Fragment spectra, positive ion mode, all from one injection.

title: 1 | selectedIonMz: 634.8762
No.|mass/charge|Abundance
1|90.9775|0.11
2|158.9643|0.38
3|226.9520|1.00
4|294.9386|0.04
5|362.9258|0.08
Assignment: Likely inorganic or metal-containing ion. Observed at 730 s.

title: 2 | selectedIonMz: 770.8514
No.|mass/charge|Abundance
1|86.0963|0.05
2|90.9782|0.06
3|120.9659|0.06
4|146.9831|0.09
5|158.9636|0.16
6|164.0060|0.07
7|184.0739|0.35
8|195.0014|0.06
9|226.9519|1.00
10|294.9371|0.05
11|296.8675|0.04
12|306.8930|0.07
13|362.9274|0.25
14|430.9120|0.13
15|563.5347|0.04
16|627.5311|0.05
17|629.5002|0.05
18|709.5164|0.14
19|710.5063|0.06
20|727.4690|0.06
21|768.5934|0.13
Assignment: Reads as salt cluster ion (C11H7O18F6Na10+). A better scan would help confirm this. Observed at 733 s.

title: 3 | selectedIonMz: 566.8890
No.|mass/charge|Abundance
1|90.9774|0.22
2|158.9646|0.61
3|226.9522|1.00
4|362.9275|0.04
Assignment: Likely inorganic or metal-containing ion. Observed at 732 s.

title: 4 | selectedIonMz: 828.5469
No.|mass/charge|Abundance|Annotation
1|86.0973|0.13|C5H12N+
2|120.9671|0.06|
3|146.9826|0.87|C2H5NaO4P+
4|158.9649|0.05|
5|164.9908|0.06|
6|184.0735|0.22|
7|203.1794|0.04|C15H23+
8|207.9982|0.17|C3H8NNaO6P+
9|216.9242|0.06|
10|226.9527|0.26|
11|283.0174|0.12|
12|337.2744|0.07|C21H37O3+
13|362.9262|0.11|
14|465.2340|0.04|
15|623.5010|0.19|
16|624.5087|0.06|C35H72NNaO4P+
17|627.5380|0.09|C41H71O4+
18|645.4861|0.97|
19|646.4913|0.46|
20|647.4909|0.17|
21|649.5185|0.17|
22|650.5088|0.06|
23|650.5909|0.12|C44H76NO2+
24|745.4703|0.09|
25|747.5000|0.05|
26|757.5546|0.05|
27|769.3723|0.05|
28|769.4784|0.63|C43H71NaO8P+ (C3H9N lost)
29|770.4822|0.33|
30|771.4910|0.13|
31|772.5017|0.04|
32|773.4960|0.09|
33|774.5146|0.07|
34|774.5722|0.22|
35|826.5855|0.05|
36|828.5502|1.00|C46H80NNaO8P+ precursor
Assignment: Composition C46H80NNaO8P+; not identified further. Class: Glycerophospholipids. Observed at 729 s.

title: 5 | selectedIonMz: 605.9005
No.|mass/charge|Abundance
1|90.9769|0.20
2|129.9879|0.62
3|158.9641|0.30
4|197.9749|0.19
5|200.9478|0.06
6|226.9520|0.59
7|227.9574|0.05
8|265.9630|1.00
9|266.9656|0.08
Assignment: Likely inorganic or metal-containing ion. Observed at 708 s.

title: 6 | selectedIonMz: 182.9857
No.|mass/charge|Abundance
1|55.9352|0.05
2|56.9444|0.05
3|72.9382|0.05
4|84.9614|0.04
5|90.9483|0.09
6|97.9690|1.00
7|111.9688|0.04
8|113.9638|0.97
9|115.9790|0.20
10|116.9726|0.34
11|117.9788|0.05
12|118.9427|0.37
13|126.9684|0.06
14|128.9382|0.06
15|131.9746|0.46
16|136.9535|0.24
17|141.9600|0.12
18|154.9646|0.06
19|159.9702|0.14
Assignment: Likely inorganic or metal-containing ion. Observed at 743 s.

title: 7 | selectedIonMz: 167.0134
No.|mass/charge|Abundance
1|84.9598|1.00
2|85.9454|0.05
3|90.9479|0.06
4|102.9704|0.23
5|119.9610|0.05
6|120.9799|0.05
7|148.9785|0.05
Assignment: Likely inorganic or metal-containing ion. Observed at 750 s.

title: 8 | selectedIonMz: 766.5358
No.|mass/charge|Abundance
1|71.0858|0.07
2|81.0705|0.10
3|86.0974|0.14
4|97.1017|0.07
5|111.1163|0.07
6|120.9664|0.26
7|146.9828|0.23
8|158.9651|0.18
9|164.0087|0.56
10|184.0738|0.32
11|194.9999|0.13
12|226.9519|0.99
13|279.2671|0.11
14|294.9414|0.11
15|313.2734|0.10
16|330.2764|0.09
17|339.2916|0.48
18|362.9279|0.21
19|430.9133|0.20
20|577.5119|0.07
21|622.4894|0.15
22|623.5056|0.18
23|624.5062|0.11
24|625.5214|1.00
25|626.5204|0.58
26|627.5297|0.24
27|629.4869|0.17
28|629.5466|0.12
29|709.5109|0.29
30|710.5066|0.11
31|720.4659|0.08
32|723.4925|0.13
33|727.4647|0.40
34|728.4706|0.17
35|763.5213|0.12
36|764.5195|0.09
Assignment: Composition C43H77NO8P+; not identified further. Observed at 728 s.

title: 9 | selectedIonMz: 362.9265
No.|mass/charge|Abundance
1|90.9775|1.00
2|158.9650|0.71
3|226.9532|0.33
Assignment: Likely inorganic or metal-containing ion. Observed at 716 s.

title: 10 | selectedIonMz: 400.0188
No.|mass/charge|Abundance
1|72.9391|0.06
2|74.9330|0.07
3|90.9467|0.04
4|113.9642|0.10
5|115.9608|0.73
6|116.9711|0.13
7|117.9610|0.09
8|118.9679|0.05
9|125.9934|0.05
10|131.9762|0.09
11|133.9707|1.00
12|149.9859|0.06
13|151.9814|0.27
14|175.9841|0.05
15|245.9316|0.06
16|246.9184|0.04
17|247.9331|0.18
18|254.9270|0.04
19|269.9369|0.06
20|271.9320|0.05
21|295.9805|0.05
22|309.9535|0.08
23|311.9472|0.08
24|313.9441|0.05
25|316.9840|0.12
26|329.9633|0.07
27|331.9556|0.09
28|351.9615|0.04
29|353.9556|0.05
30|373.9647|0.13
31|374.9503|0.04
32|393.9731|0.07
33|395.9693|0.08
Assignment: Likely inorganic or metal-containing ion. Observed at 749 s.

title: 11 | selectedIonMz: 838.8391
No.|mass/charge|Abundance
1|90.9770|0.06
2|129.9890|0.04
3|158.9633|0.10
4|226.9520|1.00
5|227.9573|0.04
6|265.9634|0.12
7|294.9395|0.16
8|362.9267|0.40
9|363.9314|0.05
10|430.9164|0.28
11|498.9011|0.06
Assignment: Reads as salt cluster ion (C12H8O20F6Na11+). Observed at 711 s.

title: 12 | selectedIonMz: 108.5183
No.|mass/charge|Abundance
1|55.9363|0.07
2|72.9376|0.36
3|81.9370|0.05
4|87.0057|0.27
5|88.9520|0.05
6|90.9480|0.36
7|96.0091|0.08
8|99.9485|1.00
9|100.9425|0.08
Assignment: Likely inorganic or metal-containing ion. A better scan would help confirm this. Observed at 746 s.

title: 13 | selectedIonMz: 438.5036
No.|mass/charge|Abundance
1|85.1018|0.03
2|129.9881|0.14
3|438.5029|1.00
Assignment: Likely inorganic or metal-containing ion. Observed at 705 s.

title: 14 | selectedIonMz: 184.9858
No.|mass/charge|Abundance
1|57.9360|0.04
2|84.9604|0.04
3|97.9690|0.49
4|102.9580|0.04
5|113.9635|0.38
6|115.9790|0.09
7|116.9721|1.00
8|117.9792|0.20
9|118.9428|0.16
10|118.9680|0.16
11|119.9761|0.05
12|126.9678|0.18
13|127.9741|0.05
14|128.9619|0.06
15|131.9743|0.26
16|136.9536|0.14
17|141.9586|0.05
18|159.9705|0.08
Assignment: Likely inorganic or metal-containing ion. A better scan would help confirm this. Observed at 736 s.

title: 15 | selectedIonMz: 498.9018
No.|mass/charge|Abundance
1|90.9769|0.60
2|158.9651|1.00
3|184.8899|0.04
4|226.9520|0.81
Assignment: Reads as salt cluster ion (C7H3O10F6Na6+). Observed at 732 s.

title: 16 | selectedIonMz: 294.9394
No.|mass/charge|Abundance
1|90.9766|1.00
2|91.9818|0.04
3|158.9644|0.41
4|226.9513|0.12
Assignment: Likely inorganic or metal-containing ion. Observed at 731 s.

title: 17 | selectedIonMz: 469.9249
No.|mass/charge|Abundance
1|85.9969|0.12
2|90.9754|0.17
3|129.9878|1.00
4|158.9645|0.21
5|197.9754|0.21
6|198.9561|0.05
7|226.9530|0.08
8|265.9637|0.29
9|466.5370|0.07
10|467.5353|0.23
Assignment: Likely inorganic or metal-containing ion. Observed at 714 s.

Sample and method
Species: Mus musculus
Acquired on: impact
Preparation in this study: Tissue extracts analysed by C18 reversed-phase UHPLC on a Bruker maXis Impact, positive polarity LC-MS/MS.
Run details: method: C18 RP-UHPLC positive maXis Impact; material: vagina
